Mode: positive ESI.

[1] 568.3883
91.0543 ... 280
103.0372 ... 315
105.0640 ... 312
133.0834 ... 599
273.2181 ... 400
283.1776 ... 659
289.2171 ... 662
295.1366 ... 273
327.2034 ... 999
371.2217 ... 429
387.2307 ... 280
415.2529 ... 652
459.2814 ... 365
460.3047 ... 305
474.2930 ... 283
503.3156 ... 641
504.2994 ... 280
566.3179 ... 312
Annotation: Fragments with one fitting formula: 105.0640 C3H9N2O2+, 103.0372 C4H7O3+. Formula: undetermined. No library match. RT = 22.3 min

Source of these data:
Sample origin: Bacteria (unidentified marine isolate)
MS platform: micrOTOF-Q II
Material: bacterial culture extract
Insecticidal activity class: C
Medium: A1 liquid medium
Extract: ethyl acetate
Method: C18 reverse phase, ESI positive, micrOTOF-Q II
Project: Dataset Creation from GNPS Molcular Networking
